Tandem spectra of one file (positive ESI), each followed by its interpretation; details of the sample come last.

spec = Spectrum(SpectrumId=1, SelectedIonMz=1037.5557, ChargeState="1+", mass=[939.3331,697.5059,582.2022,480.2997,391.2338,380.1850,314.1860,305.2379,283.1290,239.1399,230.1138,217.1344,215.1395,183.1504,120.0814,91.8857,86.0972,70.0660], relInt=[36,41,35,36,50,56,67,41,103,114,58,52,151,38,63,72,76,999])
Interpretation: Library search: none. No confident formula. Low-mass fragments fit 120.0814 C8H10N+, 86.0972 C5H12N+. Elutes at 7.0 min.

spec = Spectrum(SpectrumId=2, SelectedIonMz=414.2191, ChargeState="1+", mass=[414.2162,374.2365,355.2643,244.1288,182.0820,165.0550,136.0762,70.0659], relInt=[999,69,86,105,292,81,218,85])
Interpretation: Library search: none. No confident formula. Low-mass fragments fit 136.0762 C8H10NO+, 70.0659 C4H8N+. Possible markers: 136.0762 (tyrosine immonium), 70.0659 (proline immonium). Elutes at 10.1 min.

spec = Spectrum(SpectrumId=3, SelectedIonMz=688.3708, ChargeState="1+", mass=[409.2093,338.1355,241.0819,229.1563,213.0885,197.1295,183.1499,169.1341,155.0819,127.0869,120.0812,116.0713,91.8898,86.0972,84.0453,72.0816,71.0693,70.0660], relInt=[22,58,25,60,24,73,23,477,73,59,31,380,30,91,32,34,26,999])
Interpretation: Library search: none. No confident formula. Low-mass fragments fit 169.1341 C9H17N2O+, 155.0819 C7H11N2O2+, 127.0869 C6H11N2O+, 116.0713 C5H10NO2+, 86.0972 C5H12N+. Elutes at 6.3 min.

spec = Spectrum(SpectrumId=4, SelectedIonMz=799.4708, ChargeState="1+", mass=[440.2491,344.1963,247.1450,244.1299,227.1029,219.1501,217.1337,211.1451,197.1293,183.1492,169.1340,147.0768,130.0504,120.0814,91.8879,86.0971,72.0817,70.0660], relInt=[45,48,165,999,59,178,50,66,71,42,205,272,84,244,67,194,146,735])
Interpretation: C40H63N8O9+; most likely C40H62N8O9 as [M+H]+. No structure assigned. (p = 0.70). Elutes at 5.8 min.
Peak formulas, by exact mass: 70.0660 C4H8N+; 72.0817 C4H10N+; 86.0971 C5H12N+; 120.0814 C8H10N+; 130.0504 C5H8NO3+; 147.0768 C5H11N2O3+; 169.1340 C9H17N2O+; 183.1492 C10H19N2O+; 197.1293 C10H17N2O2+; 211.1451 C11H19N2O2+; 217.1337 C13H17N2O+; 219.1501 C13H19N2O+; 227.1029 C10H15N2O4+; 244.1299 C10H18N3O4+; 247.1450 C14H19N2O2+; 440.2491 C15H34N7O8+

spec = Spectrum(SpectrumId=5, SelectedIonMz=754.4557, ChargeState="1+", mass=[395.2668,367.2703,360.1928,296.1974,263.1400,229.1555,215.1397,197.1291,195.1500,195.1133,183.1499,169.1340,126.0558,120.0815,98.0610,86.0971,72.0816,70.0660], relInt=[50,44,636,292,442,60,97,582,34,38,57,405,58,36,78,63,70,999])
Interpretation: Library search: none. No confident formula. Low-mass fragments fit 169.1340 C9H17N2O+, 126.0558 C6H8NO2+, 86.0971 C5H12N+, 72.0816 C4H10N+. Elutes at 6.0 min.

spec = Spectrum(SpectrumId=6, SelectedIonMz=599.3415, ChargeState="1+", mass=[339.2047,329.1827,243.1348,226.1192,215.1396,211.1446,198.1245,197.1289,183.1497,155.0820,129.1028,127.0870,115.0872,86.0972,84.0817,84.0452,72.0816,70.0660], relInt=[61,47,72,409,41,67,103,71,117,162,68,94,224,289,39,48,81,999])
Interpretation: C27H47N6O9+; most likely C27H46N6O9 as [M+H]+. No structure assigned. (p = 0.79). Elutes at 4.8 min.
Chance of each structure for C27H46N6O9 [M+H]+: CC(NC(=O)C(NC(=O)OC(C)(C)C)C(C)C)C(=O)N1CCCC1C(=O)NCC(=O)NC(C(=O)NCC(=O)O)C(C)C: 0.05; CCC(C)C(NC(=O)C1CCCN1C(=O)C(NC(=O)C(N)CCC(=O)O)C(C)CC)C(=O)NC(CCC(N)=O)C(=O)O (in silico): 0.03; CCC(C)C(NC(=O)C1CCCN1C(=O)C(CC(C)C)NC(=O)C(N)CCC(=O)O)C(=O)NC(CCC(N)=O)C(=O)O (in silico): 0.03; none of these: 0.89
Peak formulas, by exact mass: 70.0660 C4H8N+; 72.0816 C4H10N+; 84.0452 C4H6NO+; 86.0972 C5H12N+; 115.0872 C5H11N2O+; 127.0870 C6H11N2O+; 129.1028 C6H13N2O+; 155.0820 C7H11N2O2+; 183.1497 C10H19N2O+; 197.1289 C10H17N2O2+; 198.1245 C9H16N3O2+; 211.1446 C11H19N2O2+; 215.1396 C10H19N2O3+; 226.1192 C10H16N3O3+; 243.1348 C11H19N2O4+; 339.2047 C16H27N4O4+

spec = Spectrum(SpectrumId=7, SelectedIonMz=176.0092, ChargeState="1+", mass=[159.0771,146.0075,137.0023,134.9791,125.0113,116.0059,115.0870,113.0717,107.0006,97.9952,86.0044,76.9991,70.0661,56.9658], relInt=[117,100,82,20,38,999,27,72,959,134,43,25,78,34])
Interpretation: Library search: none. No confident formula. Elutes at 9.2 min.

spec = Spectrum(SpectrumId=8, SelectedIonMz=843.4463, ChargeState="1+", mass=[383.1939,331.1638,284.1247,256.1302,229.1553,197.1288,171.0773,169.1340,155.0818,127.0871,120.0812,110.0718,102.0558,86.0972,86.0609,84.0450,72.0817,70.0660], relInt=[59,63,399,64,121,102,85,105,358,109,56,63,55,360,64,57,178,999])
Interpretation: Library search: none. No confident formula. Low-mass fragments fit 171.0773 C7H11N2O3+, 169.1340 C9H17N2O+, 155.0818 C7H11N2O2+, 127.0871 C6H11N2O+, 120.0812 C8H10N+, 110.0718 C5H8N3+, 102.0558 C4H8NO2+, 86.0972 C5H12N+, 86.0609 C4H8NO+, 84.0450 C4H6NO+. Possible markers: 86.0972 (leucine or isoleucine immonium). Elutes at 4.2 min.

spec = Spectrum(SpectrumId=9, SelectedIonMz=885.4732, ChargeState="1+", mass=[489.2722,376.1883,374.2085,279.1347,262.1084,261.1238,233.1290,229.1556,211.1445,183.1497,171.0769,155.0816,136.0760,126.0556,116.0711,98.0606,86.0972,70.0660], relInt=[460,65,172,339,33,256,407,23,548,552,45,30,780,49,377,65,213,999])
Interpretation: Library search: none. No confident formula. Low-mass fragments fit 136.0760 C8H10NO+, 116.0711 C5H10NO2+, 98.0606 C5H8NO+, 86.0972 C5H12N+. Possible markers: 136.0760 (tyrosine immonium), 86.0972 (leucine or isoleucine immonium). Elutes at 4.3 min.

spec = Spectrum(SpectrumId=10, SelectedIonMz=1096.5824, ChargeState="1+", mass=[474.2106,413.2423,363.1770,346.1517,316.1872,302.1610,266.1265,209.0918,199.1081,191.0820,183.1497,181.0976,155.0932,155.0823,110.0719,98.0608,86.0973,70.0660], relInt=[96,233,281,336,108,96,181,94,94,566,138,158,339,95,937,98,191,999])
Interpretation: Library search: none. No confident formula. Low-mass fragments fit 155.0932 C6H11N4O+, 155.0823 C7H11N2O2+, 110.0719 C5H8N3+, 98.0608 C5H8NO+, 86.0973 C5H12N+. Possible markers: 110.0719 (histidine immonium), 86.0973 (leucine or isoleucine immonium). Elutes at 4.7 min.

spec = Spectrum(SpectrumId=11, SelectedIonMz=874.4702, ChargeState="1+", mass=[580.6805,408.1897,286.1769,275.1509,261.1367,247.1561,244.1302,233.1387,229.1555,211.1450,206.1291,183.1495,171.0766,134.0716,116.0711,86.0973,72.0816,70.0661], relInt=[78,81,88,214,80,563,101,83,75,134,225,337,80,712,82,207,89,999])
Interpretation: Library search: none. No confident formula. Low-mass fragments fit 171.0766 C7H11N2O3+, 134.0716 C7H8N3+, 116.0711 C5H10NO2+, 86.0973 C5H12N+, 72.0816 C4H10N+. Possible markers: 86.0973 (leucine or isoleucine immonium). Elutes at 6.3 min.

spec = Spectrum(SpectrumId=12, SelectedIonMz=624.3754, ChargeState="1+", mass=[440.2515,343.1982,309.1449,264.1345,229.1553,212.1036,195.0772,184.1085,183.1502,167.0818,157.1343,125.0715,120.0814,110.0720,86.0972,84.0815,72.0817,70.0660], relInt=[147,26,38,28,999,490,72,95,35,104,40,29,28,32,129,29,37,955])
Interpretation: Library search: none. No confident formula. Low-mass fragments fit 167.0818 C8H11N2O2+, 86.0972 C5H12N+. Elutes at 5.0 min.

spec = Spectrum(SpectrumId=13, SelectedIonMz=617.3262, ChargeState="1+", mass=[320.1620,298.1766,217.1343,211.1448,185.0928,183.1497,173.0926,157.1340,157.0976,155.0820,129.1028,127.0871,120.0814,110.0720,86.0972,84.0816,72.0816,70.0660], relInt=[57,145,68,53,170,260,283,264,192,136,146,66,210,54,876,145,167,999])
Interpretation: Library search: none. No confident formula. Low-mass fragments fit 173.0926 C7H13N2O3+, 157.1340 C8H17N2O+, 157.0976 C7H13N2O2+, 155.0820 C7H11N2O2+, 129.1028 C6H13N2O+, 127.0871 C6H11N2O+, 120.0814 C8H10N+, 110.0720 C5H8N3+, 86.0972 C5H12N+, 84.0816 C5H10N+. Possible markers: 120.0814 (phenylalanine immonium), 86.0972 (leucine or isoleucine immonium). Elutes at 4.9 min.

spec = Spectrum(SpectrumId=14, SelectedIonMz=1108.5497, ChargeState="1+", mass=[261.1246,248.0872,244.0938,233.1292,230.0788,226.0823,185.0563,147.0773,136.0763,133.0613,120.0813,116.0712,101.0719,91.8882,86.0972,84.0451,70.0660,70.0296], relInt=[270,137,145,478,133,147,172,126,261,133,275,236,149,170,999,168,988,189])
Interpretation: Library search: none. No confident formula. Low-mass fragments fit 147.0773 C5H11N2O3+, 136.0763 C8H10NO+, 120.0813 C8H10N+, 116.0712 C5H10NO2+, 101.0719 C4H9N2O+, 86.0972 C5H12N+, 84.0451 C4H6NO+, 70.0296 C3H4NO+. Possible markers: 136.0763 (tyrosine immonium), 120.0813 (phenylalanine immonium), 86.0972 (leucine or isoleucine immonium). Elutes at 6.1 min.

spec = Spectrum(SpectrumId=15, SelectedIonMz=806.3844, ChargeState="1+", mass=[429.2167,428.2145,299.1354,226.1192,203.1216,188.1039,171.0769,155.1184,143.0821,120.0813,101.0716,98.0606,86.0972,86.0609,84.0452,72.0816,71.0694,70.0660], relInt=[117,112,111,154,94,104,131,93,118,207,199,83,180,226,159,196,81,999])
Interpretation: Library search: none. No confident formula. Low-mass fragments fit 171.0769 C7H11N2O3+, 155.1184 C8H15N2O+, 143.0821 C6H11N2O2+, 120.0813 C8H10N+, 101.0716 C4H9N2O+, 98.0606 C5H8NO+, 86.0972 C5H12N+, 86.0609 C4H8NO+, 84.0452 C4H6NO+. Possible markers: 120.0813 (phenylalanine immonium), 86.0972 (leucine or isoleucine immonium), 84.0452 (glutamate or glutamine fragment). Elutes at 4.7 min.

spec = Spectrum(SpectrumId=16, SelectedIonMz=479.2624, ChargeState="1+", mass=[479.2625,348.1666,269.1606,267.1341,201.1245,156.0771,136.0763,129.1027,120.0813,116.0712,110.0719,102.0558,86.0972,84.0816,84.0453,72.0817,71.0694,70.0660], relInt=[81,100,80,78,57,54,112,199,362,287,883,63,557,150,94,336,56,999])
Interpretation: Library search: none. No confident formula. Low-mass fragments fit 156.0771 C6H10N3O2+, 136.0763 C8H10NO+, 129.1027 C6H13N2O+, 120.0813 C8H10N+, 116.0712 C5H10NO2+, 110.0719 C5H8N3+, 102.0558 C4H8NO2+, 86.0972 C5H12N+, 84.0816 C5H10N+, 84.0453 C4H6NO+. Possible markers: 120.0813 (phenylalanine immonium), 110.0719 (histidine immonium), 86.0972 (leucine or isoleucine immonium). Elutes at 4.2 min.

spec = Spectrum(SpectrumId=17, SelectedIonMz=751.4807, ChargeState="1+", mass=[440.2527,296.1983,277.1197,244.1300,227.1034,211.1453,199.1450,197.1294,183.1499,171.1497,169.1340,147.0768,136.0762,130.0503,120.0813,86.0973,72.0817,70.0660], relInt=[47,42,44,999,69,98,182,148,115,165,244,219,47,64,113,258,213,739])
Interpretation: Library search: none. No confident formula. Low-mass fragments fit 171.1497 C9H19N2O+, 169.1340 C9H17N2O+, 147.0768 C5H11N2O3+, 130.0503 C5H8NO3+, 120.0813 C8H10N+, 86.0973 C5H12N+. Possible markers: 86.0973 (leucine or isoleucine immonium). Elutes at 5.0 min.

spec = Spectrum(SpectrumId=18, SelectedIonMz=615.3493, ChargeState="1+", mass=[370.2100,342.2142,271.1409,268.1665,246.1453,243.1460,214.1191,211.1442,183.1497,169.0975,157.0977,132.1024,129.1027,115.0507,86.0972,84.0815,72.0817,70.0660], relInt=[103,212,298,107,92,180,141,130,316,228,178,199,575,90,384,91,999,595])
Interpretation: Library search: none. No confident formula. Low-mass fragments fit 169.0975 C8H13N2O2+, 157.0977 C7H13N2O2+, 132.1024 C6H14NO2+, 129.1027 C6H13N2O+, 115.0507 C4H7N2O2+, 86.0972 C5H12N+, 84.0815 C5H10N+. Possible markers: 86.0972 (leucine or isoleucine immonium). Elutes at 4.3 min.

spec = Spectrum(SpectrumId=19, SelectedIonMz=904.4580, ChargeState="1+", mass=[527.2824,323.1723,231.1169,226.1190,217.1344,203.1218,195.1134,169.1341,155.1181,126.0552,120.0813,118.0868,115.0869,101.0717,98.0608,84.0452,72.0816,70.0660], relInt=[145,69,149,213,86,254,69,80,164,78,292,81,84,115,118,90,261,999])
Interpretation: Tentative composition C42H66N9O11S+. (p = 0.56). Elutes at 5.1 min.
Peak formulas, by exact mass: 70.0660 C4H8N+; 72.0816 C4H10N+; 84.0452 C4H6NO+; 98.0608 C5H8NO+; 101.0717 C4H9N2O+; 115.0869 C5H11N2O+; 118.0868 C5H12NO2+; 120.0813 C8H10N+; 126.0552 C6H8NO2+; 155.1181 C8H15N2O+; 169.1341 C9H17N2O+; 203.1218 C9H19N2OS+; 217.1344 C13H17N2O+; 226.1190 C10H16N3O3+

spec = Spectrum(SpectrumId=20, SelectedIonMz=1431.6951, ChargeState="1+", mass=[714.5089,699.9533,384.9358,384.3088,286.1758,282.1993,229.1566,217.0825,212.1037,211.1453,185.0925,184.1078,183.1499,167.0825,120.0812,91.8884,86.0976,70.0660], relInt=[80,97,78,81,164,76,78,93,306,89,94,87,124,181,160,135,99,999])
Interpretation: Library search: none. No confident formula. Low-mass fragments fit 167.0825 C8H11N2O2+, 120.0812 C8H10N+. Possible markers: 120.0812 (phenylalanine immonium). Elutes at 6.0 min.

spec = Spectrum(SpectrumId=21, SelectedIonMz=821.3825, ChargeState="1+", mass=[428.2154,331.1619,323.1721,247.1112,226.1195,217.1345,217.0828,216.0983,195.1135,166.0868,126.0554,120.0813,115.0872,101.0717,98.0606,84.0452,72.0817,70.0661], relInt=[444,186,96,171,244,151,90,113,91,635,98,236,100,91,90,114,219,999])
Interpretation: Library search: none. No confident formula. Low-mass fragments fit 126.0554 C6H8NO2+, 120.0813 C8H10N+, 115.0872 C5H11N2O+, 101.0717 C4H9N2O+, 98.0606 C5H8NO+, 84.0452 C4H6NO+. Possible markers: 120.0813 (phenylalanine immonium). Elutes at 4.8 min.

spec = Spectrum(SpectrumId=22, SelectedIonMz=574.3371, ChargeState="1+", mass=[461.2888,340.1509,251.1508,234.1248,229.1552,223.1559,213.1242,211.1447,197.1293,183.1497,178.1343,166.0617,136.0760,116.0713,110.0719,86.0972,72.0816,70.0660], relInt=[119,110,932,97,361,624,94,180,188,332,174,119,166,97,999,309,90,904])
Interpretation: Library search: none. No confident formula. Low-mass fragments fit 136.0760 C8H10NO+, 116.0713 C5H10NO2+, 110.0719 C5H8N3+, 86.0972 C5H12N+. Possible markers: 136.0760 (tyrosine immonium), 110.0719 (histidine immonium), 86.0972 (leucine or isoleucine immonium). Elutes at 5.3 min.

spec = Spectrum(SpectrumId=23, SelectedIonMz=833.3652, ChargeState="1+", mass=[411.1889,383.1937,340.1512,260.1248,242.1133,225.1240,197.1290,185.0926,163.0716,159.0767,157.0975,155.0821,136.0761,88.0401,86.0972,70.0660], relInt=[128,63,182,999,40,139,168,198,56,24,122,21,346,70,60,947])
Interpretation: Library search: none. No confident formula. Low-mass fragments fit 157.0975 C7H13N2O2+, 136.0761 C8H10NO+, 88.0401 C3H6NO2+, 86.0972 C5H12N+. Possible markers: 136.0761 (tyrosine immonium). Elutes at 5.2 min.

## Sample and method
Organism or sample type: Bifidobacterium longum
Mass spectrometer: Q Exactive
Method: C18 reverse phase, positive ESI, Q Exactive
Strain: ATCC 15697
Extract: methanol-water 1:1
Time: 24 h
Treatment: no chemical mixture (control)
Data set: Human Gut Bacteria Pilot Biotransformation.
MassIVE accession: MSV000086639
